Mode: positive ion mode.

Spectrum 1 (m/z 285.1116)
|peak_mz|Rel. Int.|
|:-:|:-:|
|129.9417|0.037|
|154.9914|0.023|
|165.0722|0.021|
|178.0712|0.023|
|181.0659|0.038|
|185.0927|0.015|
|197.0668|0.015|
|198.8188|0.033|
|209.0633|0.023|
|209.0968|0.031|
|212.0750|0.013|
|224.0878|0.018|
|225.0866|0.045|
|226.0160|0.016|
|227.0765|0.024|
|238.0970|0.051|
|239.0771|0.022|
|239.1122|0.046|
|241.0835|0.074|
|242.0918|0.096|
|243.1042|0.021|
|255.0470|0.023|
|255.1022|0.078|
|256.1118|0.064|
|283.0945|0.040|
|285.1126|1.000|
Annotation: Tentative composition C17H17O4+. Confidence 0.63. Retention 351 s.
Peak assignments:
- m/z 181.0659 C13H9O+
- m/z 209.0968 C15H13O+ (loss of C2H4O3)
- m/z 241.0835 C15H13O3+ (loss of C2H4O)
- m/z 243.1042 C15H15O3+ (loss of C2H2O)
- m/z 255.1022 C16H15O3+ (loss of CH2O)
- m/z 285.1126 C17H17O4+ precursor

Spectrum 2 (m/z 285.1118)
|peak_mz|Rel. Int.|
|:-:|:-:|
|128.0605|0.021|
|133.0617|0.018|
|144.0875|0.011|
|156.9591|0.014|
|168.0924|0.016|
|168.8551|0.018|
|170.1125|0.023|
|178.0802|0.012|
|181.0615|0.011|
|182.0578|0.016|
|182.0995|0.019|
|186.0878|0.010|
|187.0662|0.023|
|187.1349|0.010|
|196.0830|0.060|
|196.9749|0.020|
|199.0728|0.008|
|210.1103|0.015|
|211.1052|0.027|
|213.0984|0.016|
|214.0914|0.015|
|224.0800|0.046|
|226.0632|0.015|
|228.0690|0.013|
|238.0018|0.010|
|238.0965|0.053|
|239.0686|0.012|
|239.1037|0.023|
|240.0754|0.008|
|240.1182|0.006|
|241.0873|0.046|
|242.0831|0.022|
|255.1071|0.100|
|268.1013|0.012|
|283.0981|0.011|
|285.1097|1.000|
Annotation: Tentative composition C17H17O4+. A better scan would help confirm this. Retention 313 s.

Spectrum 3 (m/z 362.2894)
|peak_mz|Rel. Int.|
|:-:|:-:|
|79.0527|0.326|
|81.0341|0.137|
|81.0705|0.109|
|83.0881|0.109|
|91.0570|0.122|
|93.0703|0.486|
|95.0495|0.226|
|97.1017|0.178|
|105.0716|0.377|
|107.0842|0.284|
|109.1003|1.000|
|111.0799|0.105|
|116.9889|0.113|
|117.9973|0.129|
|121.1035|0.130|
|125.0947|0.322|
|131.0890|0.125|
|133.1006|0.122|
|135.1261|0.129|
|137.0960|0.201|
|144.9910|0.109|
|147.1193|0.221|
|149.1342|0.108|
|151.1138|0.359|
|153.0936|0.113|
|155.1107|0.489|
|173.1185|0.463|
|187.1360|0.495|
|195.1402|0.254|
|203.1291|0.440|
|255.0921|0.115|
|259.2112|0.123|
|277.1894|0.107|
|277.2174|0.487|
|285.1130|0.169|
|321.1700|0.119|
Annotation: Tentative composition C19H40NO5+. Confidence 0.80. Retention 194 s.
Peak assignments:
- m/z 79.0527 C6H7+
- m/z 81.0341 C5H5O+
- m/z 81.0705 C6H9+
- m/z 93.0703 C7H9+
- m/z 95.0495 C6H7O+
- m/z 97.1017 C7H13+
- m/z 105.0716 C8H9+
- m/z 107.0842 C8H11+
- m/z 109.1003 C8H13+
- m/z 111.0799 C7H11O+
- m/z 125.0947 C8H13O+
- m/z 133.1006 C10H13+
- m/z 137.0960 C9H13O+
- m/z 149.1342 C11H17+
- m/z 173.1185 C9H17O3+
- m/z 195.1402 C12H19O2+
- m/z 203.1291 C10H19O4+
- m/z 277.2174 C18H29O2+ (loss of CH11NO3)

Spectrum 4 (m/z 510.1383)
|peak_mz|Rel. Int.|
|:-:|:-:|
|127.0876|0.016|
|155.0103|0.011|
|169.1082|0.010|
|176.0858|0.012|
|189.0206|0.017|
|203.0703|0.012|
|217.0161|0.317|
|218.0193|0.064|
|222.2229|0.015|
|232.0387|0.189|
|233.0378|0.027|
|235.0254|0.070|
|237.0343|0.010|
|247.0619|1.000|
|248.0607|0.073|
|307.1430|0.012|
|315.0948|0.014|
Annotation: [2M+NH4]+ of C13H10O5, probably Isopimpinellin, COc1c2ccoc2c(OC)c2oc(=O)ccc12. Another ion of the same compound would help confirm this. Confidence 0.74. Retention 181 s.
Peak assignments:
- m/z 235.0254 C11H7O6+
- m/z 247.0619 C13H11O5+

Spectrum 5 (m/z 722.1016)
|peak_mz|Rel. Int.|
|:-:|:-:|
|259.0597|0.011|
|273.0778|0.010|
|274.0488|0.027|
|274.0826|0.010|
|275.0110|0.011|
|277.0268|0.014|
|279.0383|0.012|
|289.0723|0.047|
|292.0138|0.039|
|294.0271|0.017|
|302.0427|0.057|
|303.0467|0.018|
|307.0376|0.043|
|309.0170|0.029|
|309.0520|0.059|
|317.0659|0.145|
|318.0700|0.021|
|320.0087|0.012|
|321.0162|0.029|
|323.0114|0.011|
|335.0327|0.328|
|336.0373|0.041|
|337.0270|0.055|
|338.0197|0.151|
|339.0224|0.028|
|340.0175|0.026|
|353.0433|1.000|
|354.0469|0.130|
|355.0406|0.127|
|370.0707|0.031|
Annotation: [2M+NH4]+ of C16H13ClO7; best candidate, uncertain: COC1=C(Cl)C(C)(O)c2c(oc(=O)c3c(O)cc(OC)cc23)C1=O. Another ion of the same compound would help confirm this. Confidence 0.70. Retention 185 s.

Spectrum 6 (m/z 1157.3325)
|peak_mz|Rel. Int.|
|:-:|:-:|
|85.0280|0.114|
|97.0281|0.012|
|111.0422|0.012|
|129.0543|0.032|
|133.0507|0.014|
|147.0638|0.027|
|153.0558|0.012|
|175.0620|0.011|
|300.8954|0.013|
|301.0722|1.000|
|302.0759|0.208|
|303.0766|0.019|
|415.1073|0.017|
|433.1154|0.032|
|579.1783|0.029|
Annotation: Tentative composition C54H61O28+. Confidence 0.72. Retention 162 s.
Peak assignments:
- m/z 85.0280 C4H5O2+
- m/z 301.0722 C16H13O6+

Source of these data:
Mass spectrometer: Maxis II HD Bruker q-TOF
Run type: standard
Material: 4,9-dimethoxyfuro[3,2-g]chromen-7-one
Study: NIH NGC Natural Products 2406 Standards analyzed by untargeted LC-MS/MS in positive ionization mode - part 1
